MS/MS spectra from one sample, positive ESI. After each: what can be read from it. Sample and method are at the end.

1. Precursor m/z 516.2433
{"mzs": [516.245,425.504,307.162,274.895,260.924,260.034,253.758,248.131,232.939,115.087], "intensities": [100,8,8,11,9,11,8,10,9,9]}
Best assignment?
The ion is C28H35N3NaO5+. This ion alone may not settle the call. RT 173 s.

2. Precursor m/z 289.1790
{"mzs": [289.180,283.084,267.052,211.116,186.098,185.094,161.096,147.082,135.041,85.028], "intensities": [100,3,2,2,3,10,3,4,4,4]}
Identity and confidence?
Tentative composition C18H25O3+. RT 225 s.

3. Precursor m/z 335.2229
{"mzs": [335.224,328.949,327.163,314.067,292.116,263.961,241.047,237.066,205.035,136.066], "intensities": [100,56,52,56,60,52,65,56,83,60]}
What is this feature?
Tentative composition C20H31O4+. A better scan would help confirm this. Much of the strong signal is not assigned to this ion. RT 227 s.

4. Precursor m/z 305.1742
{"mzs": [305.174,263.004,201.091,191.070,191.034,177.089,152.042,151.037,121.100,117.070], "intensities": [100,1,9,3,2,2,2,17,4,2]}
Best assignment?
The ion is C18H25O4+. RT 209 s.

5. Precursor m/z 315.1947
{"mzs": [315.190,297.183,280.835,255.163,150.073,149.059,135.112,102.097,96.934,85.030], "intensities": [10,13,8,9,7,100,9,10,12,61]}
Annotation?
Ion C20H27O3+, likely [M+H]+ of C20H26O3; structure open. Estimated probability 0.84. RT 247 s.
Peaks: 297.183: C20H25O2+; 149.059: C9H9O2+
Possible structures for C20H26O3 [M+H]+ (probability): Estradiol acetate, CC(=O)Oc1ccc2c(c1)CCC1C2CCC2(C)C(O)CCC12: 34%; COc1cc2c(ccc1=O)C1CCC3(C)C(O)CCC3C1CC2: 3%; other: 63%

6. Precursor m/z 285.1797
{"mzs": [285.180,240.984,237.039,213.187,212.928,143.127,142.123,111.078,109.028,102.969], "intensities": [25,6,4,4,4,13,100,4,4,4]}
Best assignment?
Ion C14H25N2O4+, likely [M+H]+ of C14H24N2O4; structure open. A better scan would help confirm this. Estimated probability 0.71. RT 89 s.
Peaks: 285.180: precursor; 142.123: C8H16NO+

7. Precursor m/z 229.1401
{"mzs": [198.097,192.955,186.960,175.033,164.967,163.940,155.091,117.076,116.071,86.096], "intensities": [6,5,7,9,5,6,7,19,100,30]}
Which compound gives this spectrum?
No formula scored well. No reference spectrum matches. RT 66 s.

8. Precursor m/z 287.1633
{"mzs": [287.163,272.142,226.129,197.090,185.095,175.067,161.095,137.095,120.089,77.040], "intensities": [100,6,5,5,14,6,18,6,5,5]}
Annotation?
Tentative composition C18H23O3+. RT 244 s.

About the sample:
Organism or sample type: Homo sapiens
MS platform: impact
Method: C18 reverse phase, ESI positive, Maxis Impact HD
Clinical group: healthy
Time: day 6
Extract: ethanol-water (9:1)
Material: feces
Project: Malawi Legume Study
Tags: Stool, metabolomics
